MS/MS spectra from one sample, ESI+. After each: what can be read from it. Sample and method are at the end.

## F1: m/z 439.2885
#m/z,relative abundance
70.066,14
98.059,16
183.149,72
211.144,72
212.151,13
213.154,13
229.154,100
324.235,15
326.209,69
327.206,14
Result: C22H39N4O5+; most likely C22H38N4O5 as [M+H]+. No structure assigned. A better scan would help confirm this. Confidence 0.78. Observed at 2.8 min.
Peaks: m/z 70.066 C4H8N+; m/z 98.059 C5H8NO+; m/z 183.149 C10H19N2O+; m/z 211.144 C11H19N2O2+; m/z 229.154 C11H21N2O3+

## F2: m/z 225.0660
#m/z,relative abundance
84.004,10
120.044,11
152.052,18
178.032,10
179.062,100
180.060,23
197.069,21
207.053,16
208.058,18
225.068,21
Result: [M+H]+ of C13H8N2O2; a weak lead is phenazine-1-carboxylic acid, O=C(O)c1cccc2nc3ccccc3nc12 or something close to it. Confidence 0.60. Observed at 2.9 min.
Structure candidates for C13H8N2O2 [M+H]+, most likely first: phenazine-1-carboxylic acid, O=C(O)c1cccc2nc3ccccc3nc12, p=0.45; O=c1ccc2ccc3ccc(=O)n4c3c2n1C4, p=0.17; other, p=0.38
Peaks: m/z 120.044 C7H6NO+; m/z 179.062 C12H7N2+; m/z 197.069 C12H9N2O+; m/z 207.053 C13H7N2O+; m/z 225.068 precursor

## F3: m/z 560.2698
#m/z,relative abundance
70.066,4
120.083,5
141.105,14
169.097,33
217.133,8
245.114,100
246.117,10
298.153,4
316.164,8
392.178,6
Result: [M+H]+ of C27H37N5O8; probably CC(N)C(=O)N1CCCC1C(=O)NC(Cc1ccccc1)C(=O)N1CCCC1C(=O)NC(CCC(=O)O)C(=O)O or a near isomer. Confidence 0.77. Observed at 2.4 min.
Structure candidates for C27H37N5O8 [M+H]+, most likely first: CC(N)C(=O)N1CCCC1C(=O)NC(Cc1ccccc1)C(=O)N1CCCC1C(=O)NC(CCC(=O)O)C(=O)O, p=0.77; other, p=0.23
Peaks: m/z 70.066 C4H8N+; m/z 169.097 C8H13N2O2+; m/z 217.133 C13H17N2O+; m/z 245.114 C10H17N2O5+

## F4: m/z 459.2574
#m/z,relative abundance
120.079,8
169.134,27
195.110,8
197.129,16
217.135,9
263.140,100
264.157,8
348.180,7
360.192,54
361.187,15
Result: Tentative composition C24H35N4O5+. A better scan would help confirm this. Confidence 0.81. Observed at 2.7 min.
Structure candidates for C24H34N4O5 [M+H]+, most likely first: CC(C)C(N)C(=O)N1CCCC1C(=O)N1CCCC1C(=O)NC(Cc1ccccc1)C(=O)O (in silico), p=0.08; CC(C)C(N)C(=O)N1CCCC1C(=O)NC(Cc1ccccc1)C(=O)N1CCCC1C(=O)O (in silico), p=0.03; CC(C)C(NC(=O)C1CCCN1)C(=O)N1CCCC1C(=O)NC(Cc1ccccc1)C(=O)O (in silico), p=0.03; other, p=0.86
Peaks: m/z 169.134 C9H17N2O+; m/z 197.129 C10H17N2O2+; m/z 217.135 C13H17N2O+; m/z 348.180 C19H26NO5+; m/z 360.192 C19H26N3O4+

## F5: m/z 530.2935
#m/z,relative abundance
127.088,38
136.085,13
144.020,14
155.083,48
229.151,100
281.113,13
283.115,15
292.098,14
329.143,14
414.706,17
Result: [M+H]+ of C27H39N5O6; a weak lead is CCC(C)C(NC(=O)C1CCCN1C(=O)CNC(=O)C1CCCN1C(=O)C(N)Cc1ccccc1)C(=O)O or something close to it. A better scan would help confirm this. Confidence 0.51. Observed at 3.0 min.
Structure candidates for C27H39N5O6 [M+H]+, most likely first: CCC(C)C(NC(=O)C1CCCN1C(=O)CNC(=O)C1CCCN1C(=O)C(N)Cc1ccccc1)C(=O)O, p=0.29; CC(C)CC(NC(=O)C1CCCN1C(=O)CNC(=O)C1CCCN1C(=O)C(N)Cc1ccccc1)C(=O)O (in silico), p=0.07; CCC(C)C(NC(=O)C1CCCN1C(=O)C(Cc1ccccc1)NC(=O)C1CCCN1C(=O)CN)C(=O)O, p=0.03; other, p=0.61
Peaks: m/z 127.088 C6H11N2O+; m/z 155.083 C7H11N2O2+; m/z 281.113 C13H17N2O5+; m/z 329.143 C13H21N4O6+

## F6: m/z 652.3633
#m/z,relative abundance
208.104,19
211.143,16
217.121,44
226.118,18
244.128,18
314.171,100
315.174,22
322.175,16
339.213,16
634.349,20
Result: Tentative composition C30H50N7O9+. A better scan would help confirm this. Confidence 0.78. Observed at 2.4 min.
Peaks: m/z 208.104 C5H14N5O4+; m/z 211.143 C11H19N2O2+; m/z 226.118 C10H16N3O3+; m/z 634.349 C30H48N7O8+

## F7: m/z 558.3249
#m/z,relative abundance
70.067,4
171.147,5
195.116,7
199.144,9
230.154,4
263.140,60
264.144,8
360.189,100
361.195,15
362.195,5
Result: [M+H]+ of C29H43N5O6; probably CC(C)C(N)C(=O)NC(C(=O)N1CCCC1C(=O)N1CCCC1C(=O)NC(Cc1ccccc1)C(=O)O)C(C)C or a near isomer. Confidence 0.76. Observed at 2.7 min.
Structure candidates for C29H43N5O6 [M+H]+, most likely first: CC(C)C(N)C(=O)NC(C(=O)N1CCCC1C(=O)N1CCCC1C(=O)NC(Cc1ccccc1)C(=O)O)C(C)C, p=0.76; other, p=0.24
Peaks: m/z 195.116 C15H15+; m/z 199.144 C10H19N2O2+; m/z 230.154 C15H20NO+

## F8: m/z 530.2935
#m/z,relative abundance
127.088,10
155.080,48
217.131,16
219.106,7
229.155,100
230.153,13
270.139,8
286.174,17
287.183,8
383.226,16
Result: C27H40N5O6+; most likely C27H39N5O6 as [M+H]+. No structure assigned. A better scan would help confirm this. Confidence 0.75. Observed at 2.6 min.
Structure candidates for C27H39N5O6 [M+H]+, most likely first: CCC(C)C(NC(=O)C1CCCN1C(=O)CNC(=O)C1CCCN1C(=O)C(N)Cc1ccccc1)C(=O)O, p=0.26; CC(C)CC(NC(=O)C1CCCN1C(=O)CNC(=O)C1CCCN1C(=O)C(N)Cc1ccccc1)C(=O)O (in silico), p=0.06; CCC(C)C(NC(=O)C1CCCN1C(=O)C(Cc1ccccc1)NC(=O)C1CCCN1C(=O)CN)C(=O)O, p=0.03; other, p=0.65
Peaks: m/z 127.088 C6H11N2O+; m/z 155.080 C7H11N2O2+; m/z 229.155 C11H21N2O3+; m/z 230.153 C15H20NO+; m/z 270.139 C7H20N5O6+

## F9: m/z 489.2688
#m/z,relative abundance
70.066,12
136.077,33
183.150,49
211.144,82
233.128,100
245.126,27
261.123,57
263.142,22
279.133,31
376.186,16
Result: [M+H]+ of C25H36N4O6; a weak lead is CC(C)CC(N)C(=O)N1CCCC1C(=O)NC(Cc1ccc(O)cc1)C(=O)N1CCCC1C(=O)O or something close to it. Likely class: Polypeptides. Confidence 0.52. Observed at 2.5 min.
Structure candidates for C25H36N4O6 [M+H]+, most likely first: CC(C)CC(N)C(=O)N1CCCC1C(=O)NC(Cc1ccc(O)cc1)C(=O)N1CCCC1C(=O)O, p=0.34; CCC(C)C(N)C(=O)N1CCCC1C(=O)NC(Cc1ccc(O)cc1)C(=O)N1CCCC1C(=O)O (in silico), p=0.06; other, p=0.60
Peaks: m/z 70.066 C4H8N+; m/z 136.077 C8H10NO+; m/z 183.150 C10H19N2O+; m/z 211.144 C11H19N2O2+; m/z 233.128 C13H17N2O2+; m/z 261.123 C14H17N2O3+; m/z 263.142 C19H19O+; m/z 376.186 C19H26N3O5+

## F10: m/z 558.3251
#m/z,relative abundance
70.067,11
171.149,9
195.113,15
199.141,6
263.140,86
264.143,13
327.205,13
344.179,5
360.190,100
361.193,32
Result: [M+H]+ of C29H43N5O6; probably CC(C)C(N)C(=O)NC(C(=O)N1CCCC1C(=O)N1CCCC1C(=O)NC(Cc1ccccc1)C(=O)O)C(C)C or a near isomer. Confidence 0.76. Observed at 2.7 min.
Structure candidates for C29H43N5O6 [M+H]+, most likely first: CC(C)C(N)C(=O)NC(C(=O)N1CCCC1C(=O)N1CCCC1C(=O)NC(Cc1ccccc1)C(=O)O)C(C)C, p=0.76; other, p=0.24
Peaks: m/z 171.149 C9H19N2O+; m/z 195.113 C10H15N2O2+; m/z 344.179 C15H26N3O6+

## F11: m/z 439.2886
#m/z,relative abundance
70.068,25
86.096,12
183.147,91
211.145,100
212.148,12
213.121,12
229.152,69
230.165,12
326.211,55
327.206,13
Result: C22H39N4O5+; most likely C22H38N4O5 as [M+H]+. No structure assigned. A better scan would help confirm this. Confidence 0.93. Observed at 2.4 min.
Structure candidates for C22H38N4O5 [M+H]+, most likely first: CCC(C)C(N)C(=O)N1CCCC1C(=O)NC(CC(C)C)C(=O)N1CCCC1C(=O)O (in silico), p=0.06; CC(C)CC(N)C(=O)N1CCCC1C(=O)NC(CC(C)C)C(=O)N1CCCC1C(=O)O (in silico), p=0.06; CCC(C)C(NC(=O)C1CCCN1C(=O)C(N)CC(C)C)C(=O)N1CCCC1C(=O)O (in silico), p=0.04; other, p=0.84
Peaks: m/z 86.096 C5H12N+; m/z 211.145 C11H19N2O2+; m/z 213.121 C5H17N4O5+; m/z 229.152 C11H21N2O3+; m/z 230.165 C14H20N3+

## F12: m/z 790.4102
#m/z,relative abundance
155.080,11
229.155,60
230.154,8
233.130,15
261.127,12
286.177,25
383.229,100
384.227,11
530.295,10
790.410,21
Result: Tentative composition C41H56N7O9+. A better scan would help confirm this. Confidence 0.62. Observed at 3.0 min.
Structure candidates for C41H55N7O9 [M+H]+, most likely first: CCC(C)C(NC(=O)C1CCCN1C(=O)CNC(=O)C1CCCN1C(=O)C(Cc1ccccc1)NC(=O)C1CCCN1C(=O)C(N)Cc1ccc(O)cc1)C(=O)O, p=0.36; other, p=0.64
Peaks: m/z 155.080 C7H11N2O2+; m/z 229.155 C11H21N2O3+; m/z 230.154 C15H20NO+; m/z 233.130 C13H17N2O2+; m/z 261.127 C19H17O+; m/z 790.410 precursor

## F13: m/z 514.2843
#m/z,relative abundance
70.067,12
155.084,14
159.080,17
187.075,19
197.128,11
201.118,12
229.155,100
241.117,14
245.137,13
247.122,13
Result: Tentative composition C23H40N5O8+. A better scan would help confirm this. Confidence 0.76. Observed at 2.4 min.
Peaks: m/z 155.084 C12H11+; m/z 159.080 C11H11O+; m/z 187.075 C12H11O2+; m/z 197.128 C10H17N2O2+; m/z 229.155 C11H21N2O3+; m/z 245.137 C12H21O5+; m/z 247.122 C17H15N2+

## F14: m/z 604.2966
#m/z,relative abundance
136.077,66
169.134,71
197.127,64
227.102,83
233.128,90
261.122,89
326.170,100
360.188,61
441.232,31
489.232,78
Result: [M+H]+ of C29H41N5O9; probably beta-casochemotide-1, CC(C)C(NC(=O)C1CCCN1C(=O)C(N)Cc1ccc(O)cc1)C(=O)NC(CCC(=O)O)C(=O)N1CCCC1C(=O)O or a near isomer. Confidence 0.73. Observed at 2.3 min.
Structure candidates for C29H41N5O9 [M+H]+, most likely first: beta-casochemotide-1, CC(C)C(NC(=O)C1CCCN1C(=O)C(N)Cc1ccc(O)cc1)C(=O)NC(CCC(=O)O)C(=O)N1CCCC1C(=O)O, p=0.73; other, p=0.27
Peaks: m/z 136.077 C8H10NO+; m/z 169.134 C9H17N2O+; m/z 197.127 C10H17N2O2+; m/z 227.102 C10H15N2O4+; m/z 233.128 C13H17N2O2+; m/z 489.232 C24H33N4O7+

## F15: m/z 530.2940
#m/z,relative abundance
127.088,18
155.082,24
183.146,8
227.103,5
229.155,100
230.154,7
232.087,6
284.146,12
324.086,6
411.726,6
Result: [M+H]+ of C27H39N5O6; a weak lead is CCC(C)C(NC(=O)C1CCCN1C(=O)CNC(=O)C1CCCN1C(=O)C(N)Cc1ccccc1)C(=O)O or something close to it. Likely class: Polypeptides. A better scan would help confirm this. Confidence 0.51. Observed at 3.0 min.
Structure candidates for C27H39N5O6 [M+H]+, most likely first: CCC(C)C(NC(=O)C1CCCN1C(=O)CNC(=O)C1CCCN1C(=O)C(N)Cc1ccccc1)C(=O)O, p=0.29; CC(C)CC(NC(=O)C1CCCN1C(=O)CNC(=O)C1CCCN1C(=O)C(N)Cc1ccccc1)C(=O)O (in silico), p=0.07; CCC(C)C(NC(=O)C1CCCN1C(=O)C(Cc1ccccc1)NC(=O)C1CCCN1C(=O)CN)C(=O)O, p=0.03; other, p=0.61
Peaks: m/z 127.088 C6H11N2O+; m/z 155.082 C7H11N2O2+; m/z 227.103 C10H15N2O4+; m/z 229.155 C11H21N2O3+; m/z 230.154 C15H20NO+; m/z 232.087 C15H10N3+

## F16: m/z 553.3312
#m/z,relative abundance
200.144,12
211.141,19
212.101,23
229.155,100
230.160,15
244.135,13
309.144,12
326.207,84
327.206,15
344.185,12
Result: C26H45N6O7+; most likely C26H44N6O7 as [M+H]+. No structure assigned. A better scan would help confirm this. Confidence 0.70. Observed at 2.6 min.
Structure candidates for C26H44N6O7 [M+H]+, most likely first: CCC(C)C(NC(=O)C(N)CC(N)=O)C(=O)N1CCCC1C(=O)N1CCCC1C(=O)NC(CC(C)C)C(=O)O, p=0.22; CCC(C)C(NC(=O)C1CCCN1C(=O)C1CCCN1C(=O)C(NC(=O)C(N)CC(N)=O)C(C)CC)C(=O)O (in silico), p=0.06; other, p=0.72
Peaks: m/z 200.144 C14H18N+; m/z 211.141 C6H19N4O4+; m/z 229.155 C11H21N2O3+; m/z 244.135 C15H18NO2+; m/z 309.144 C15H21N2O5+

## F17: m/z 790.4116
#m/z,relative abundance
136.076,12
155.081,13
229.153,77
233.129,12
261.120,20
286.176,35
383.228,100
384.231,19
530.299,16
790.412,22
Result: [M+H]+ of C41H55N7O9; probably CCC(C)C(NC(=O)C1CCCN1C(=O)CNC(=O)C1CCCN1C(=O)C(Cc1ccccc1)NC(=O)C1CCCN1C(=O)C(N)Cc1ccc(O)cc1)C(=O)O or a near isomer. Confidence 0.72. Observed at 3.0 min.
Structure candidates for C41H55N7O9 [M+H]+, most likely first: CCC(C)C(NC(=O)C1CCCN1C(=O)CNC(=O)C1CCCN1C(=O)C(Cc1ccccc1)NC(=O)C1CCCN1C(=O)C(N)Cc1ccc(O)cc1)C(=O)O, p=0.72; other, p=0.28
Peaks: m/z 136.076 C8H10NO+; m/z 155.081 C7H11N2O2+; m/z 229.153 C11H21N2O3+; m/z 233.129 C13H17N2O2+; m/z 261.120 C9H17N4O5+; m/z 790.412 precursor

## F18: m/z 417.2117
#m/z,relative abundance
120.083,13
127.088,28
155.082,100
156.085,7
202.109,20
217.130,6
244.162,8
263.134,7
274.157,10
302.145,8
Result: C21H29N4O5+; most likely C21H28N4O5 as [M+H]+. No structure assigned. A better scan would help confirm this. Confidence 0.86. Observed at 2.4 min.
Structure candidates for C21H28N4O5 [M+H]+, most likely first: NCC(=O)N1CCCC1C(=O)NC(Cc1ccccc1)C(=O)N1CCCC1C(=O)O (in silico), p=0.12; other, p=0.88
Peaks: m/z 155.082 C7H11N2O2+; m/z 202.109 C9H16NO4+; m/z 217.130 C8H17N4O3+; m/z 263.134 C9H19N4O5+

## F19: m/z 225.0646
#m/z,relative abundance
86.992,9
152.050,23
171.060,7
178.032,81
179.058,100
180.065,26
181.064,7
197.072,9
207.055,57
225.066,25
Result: Tentative composition C13H9N2O2+. A better scan would help confirm this. Observed at 3.2 min.

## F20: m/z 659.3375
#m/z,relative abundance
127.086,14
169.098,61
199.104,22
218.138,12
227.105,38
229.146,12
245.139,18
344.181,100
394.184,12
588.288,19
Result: C32H47N6O9+; most likely C32H46N6O9 as [M+H]+. No structure assigned. A better scan would help confirm this. Confidence 0.87. Observed at 2.8 min.
Structure candidates for C32H46N6O9 [M+H]+, most likely first: CC(N)C(=O)N1CCCC1C(=O)NC(Cc1ccccc1)C(=O)N1CCCC1C(=O)NC(CCC(=O)O)C(=O)NC(C(=O)O)C(C)C (in silico), p=0.18; other, p=0.82
Peaks: m/z 127.086 C6H11N2O+; m/z 169.098 C8H13N2O2+; m/z 199.104 C4H15N4O5+; m/z 229.146 C13H17N4+

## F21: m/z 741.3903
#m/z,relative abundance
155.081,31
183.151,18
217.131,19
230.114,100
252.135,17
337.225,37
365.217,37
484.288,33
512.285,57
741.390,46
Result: [M+H]+ of C36H52N8O9; a weak lead is CCC(C)C(NC(=O)C1CCCN1C(=O)CNC(=O)C1CCCN1C(=O)C(N)Cc1ccccc1)C(=O)N1CCCC1C(=O)NC(CC(N)=O)C(=O)O or something close to it. Confidence 0.63. Observed at 2.7 min.
Structure candidates for C36H52N8O9 [M+H]+, most likely first: CCC(C)C(NC(=O)C1CCCN1C(=O)CNC(=O)C1CCCN1C(=O)C(N)Cc1ccccc1)C(=O)N1CCCC1C(=O)NC(CC(N)=O)C(=O)O, p=0.63; CC(C)CC(NC(=O)C1CCCN1C(=O)CNC(=O)C1CCCN1C(=O)C(N)Cc1ccccc1)C(=O)N1CCCC1C(=O)NC(CC(N)=O)C(=O)O (in silico), p=0.03; other, p=0.34
Peaks: m/z 155.081 C7H11N2O2+; m/z 183.151 C10H19N2O+; m/z 252.135 C12H18N3O3+; m/z 741.390 precursor

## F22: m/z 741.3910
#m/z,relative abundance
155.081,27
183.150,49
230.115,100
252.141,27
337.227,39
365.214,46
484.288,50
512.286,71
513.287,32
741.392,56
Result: [M+H]+ of C36H52N8O9; a weak lead is CCC(C)C(NC(=O)C1CCCN1C(=O)CNC(=O)C1CCCN1C(=O)C(N)Cc1ccccc1)C(=O)N1CCCC1C(=O)NC(CC(N)=O)C(=O)O or something close to it. Likely class: Polypeptides. Confidence 0.67. Observed at 2.6 min.
Structure candidates for C36H52N8O9 [M+H]+, most likely first: CCC(C)C(NC(=O)C1CCCN1C(=O)CNC(=O)C1CCCN1C(=O)C(N)Cc1ccccc1)C(=O)N1CCCC1C(=O)NC(CC(N)=O)C(=O)O, p=0.67; other, p=0.33
Peaks: m/z 155.081 C7H11N2O2+; m/z 183.150 C10H19N2O+; m/z 741.392 precursor

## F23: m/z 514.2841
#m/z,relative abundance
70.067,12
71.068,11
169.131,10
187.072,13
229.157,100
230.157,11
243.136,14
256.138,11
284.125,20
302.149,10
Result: Tentative composition C23H40N5O8+. A better scan would help confirm this. Confidence 0.58. Observed at 2.4 min.
Peaks: m/z 187.072 C7H11N2O4+; m/z 284.125 C12H18N3O5+; m/z 302.149 C11H20N5O5+

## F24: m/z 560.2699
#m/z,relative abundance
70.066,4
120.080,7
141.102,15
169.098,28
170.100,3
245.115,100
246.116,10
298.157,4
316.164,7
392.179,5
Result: [M+H]+ of C27H37N5O8; probably CC(N)C(=O)N1CCCC1C(=O)NC(Cc1ccccc1)C(=O)N1CCCC1C(=O)NC(CCC(=O)O)C(=O)O or a near isomer. Confidence 0.76. Observed at 2.4 min.
Structure candidates for C27H37N5O8 [M+H]+, most likely first: CC(N)C(=O)N1CCCC1C(=O)NC(Cc1ccccc1)C(=O)N1CCCC1C(=O)NC(CCC(=O)O)C(=O)O, p=0.76; other, p=0.24
Peaks: m/z 70.066 C4H8N+; m/z 120.080 C8H10N+; m/z 141.102 C7H13N2O+; m/z 169.098 C8H13N2O2+

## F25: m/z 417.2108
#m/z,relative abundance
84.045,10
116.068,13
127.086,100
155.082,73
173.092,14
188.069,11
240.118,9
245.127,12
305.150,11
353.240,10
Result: C21H29N4O5+; most likely C21H28N4O5 as [M+H]+. No structure assigned. A better scan would help confirm this. Confidence 0.81. Observed at 2.5 min.
Structure candidates for C21H28N4O5 [M+H]+, most likely first: NCC(=O)N1CCCC1C(=O)NC(Cc1ccccc1)C(=O)N1CCCC1C(=O)O (in silico), p=0.10; other, p=0.90
Peaks: m/z 84.045 C4H6NO+; m/z 127.086 C6H11N2O+; m/z 155.082 C7H11N2O2+; m/z 173.092 C7H13N2O3+; m/z 188.069 C11H10NO2+; m/z 305.150 C16H21N2O4+

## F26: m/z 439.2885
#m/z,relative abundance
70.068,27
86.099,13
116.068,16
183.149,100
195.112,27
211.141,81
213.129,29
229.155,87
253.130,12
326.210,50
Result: C22H39N4O5+; most likely C22H38N4O5 as [M+H]+. No structure assigned. Likely class: Polypeptides. A better scan would help confirm this. Confidence 0.88. Observed at 2.3 min.
Structure candidates for C22H38N4O5 [M+H]+, most likely first: CCC(C)C(N)C(=O)N1CCCC1C(=O)NC(CC(C)C)C(=O)N1CCCC1C(=O)O (in silico), p=0.06; CC(C)CC(N)C(=O)N1CCCC1C(=O)NC(CC(C)C)C(=O)N1CCCC1C(=O)O (in silico), p=0.05; CCC(C)C(NC(=O)C1CCCN1C(=O)C(N)CC(C)C)C(=O)N1CCCC1C(=O)O (in silico), p=0.03; other, p=0.86
Peaks: m/z 183.149 C10H19N2O+; m/z 195.112 C10H15N2O2+; m/z 211.141 C6H19N4O4+; m/z 213.129 C15H17O+; m/z 229.155 C11H21N2O3+; m/z 253.130 C11H17N4O3+

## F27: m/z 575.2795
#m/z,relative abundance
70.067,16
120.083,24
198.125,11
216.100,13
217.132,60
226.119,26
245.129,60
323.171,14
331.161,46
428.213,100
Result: [M+H]+ of C27H38N6O8; probably NC(=O)CCC(NC(=O)C1CCCN1C(=O)C1CCCN1C(=O)C(N)Cc1ccccc1)C(=O)NC(CO)C(=O)O or a near isomer. Confidence 0.74. Observed at 2.3 min.
Structure candidates for C27H38N6O8 [M+H]+, most likely first: NC(=O)CCC(NC(=O)C1CCCN1C(=O)C1CCCN1C(=O)C(N)Cc1ccccc1)C(=O)NC(CO)C(=O)O, p=0.74; other, p=0.26
Peaks: m/z 70.067 C4H8N+; m/z 198.125 C9H16N3O2+; m/z 217.132 C13H17N2O+; m/z 226.119 C10H16N3O3+; m/z 245.129 C14H17N2O2+

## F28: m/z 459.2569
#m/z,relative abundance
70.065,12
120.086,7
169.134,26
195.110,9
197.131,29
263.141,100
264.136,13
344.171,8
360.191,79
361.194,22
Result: Tentative composition C24H35N4O5+. A better scan would help confirm this. Confidence 0.75. Observed at 2.4 min.
Peaks: m/z 70.065 C4H8N+; m/z 169.134 C9H17N2O+; m/z 360.191 C19H26N3O4+

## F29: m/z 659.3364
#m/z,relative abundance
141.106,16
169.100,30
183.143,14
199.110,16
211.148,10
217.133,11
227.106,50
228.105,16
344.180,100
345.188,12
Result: C32H47N6O9+; most likely C32H46N6O9 as [M+H]+. No structure assigned. A better scan would help confirm this. Confidence 0.92. Observed at 2.6 min.
Structure candidates for C32H46N6O9 [M+H]+, most likely first: CC(N)C(=O)N1CCCC1C(=O)NC(Cc1ccccc1)C(=O)N1CCCC1C(=O)NC(CCC(=O)O)C(=O)NC(C(=O)O)C(C)C (in silico), p=0.20; other, p=0.80
Peaks: m/z 169.100 C13H13+; m/z 211.148 C16H19+; m/z 217.133 C13H17N2O+; m/z 228.105 C7H18NO7+

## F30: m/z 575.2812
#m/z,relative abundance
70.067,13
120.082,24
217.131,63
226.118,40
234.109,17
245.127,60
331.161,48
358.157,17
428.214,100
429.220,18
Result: [M+H]+ of C27H38N6O8; probably NC(=O)CCC(NC(=O)C1CCCN1C(=O)C1CCCN1C(=O)C(N)Cc1ccccc1)C(=O)NC(CO)C(=O)O or a near isomer. Confidence 0.74. Observed at 2.3 min.
Structure candidates for C27H38N6O8 [M+H]+, most likely first: NC(=O)CCC(NC(=O)C1CCCN1C(=O)C1CCCN1C(=O)C(N)Cc1ccccc1)C(=O)NC(CO)C(=O)O, p=0.74; other, p=0.26
Peaks: m/z 70.067 C4H8N+; m/z 120.082 C8H10N+; m/z 226.118 C10H16N3O3+; m/z 234.109 C8H16N3O5+

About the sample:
Source: Pseudomonas aeruginosa
Acquired on: microTOF LC
Study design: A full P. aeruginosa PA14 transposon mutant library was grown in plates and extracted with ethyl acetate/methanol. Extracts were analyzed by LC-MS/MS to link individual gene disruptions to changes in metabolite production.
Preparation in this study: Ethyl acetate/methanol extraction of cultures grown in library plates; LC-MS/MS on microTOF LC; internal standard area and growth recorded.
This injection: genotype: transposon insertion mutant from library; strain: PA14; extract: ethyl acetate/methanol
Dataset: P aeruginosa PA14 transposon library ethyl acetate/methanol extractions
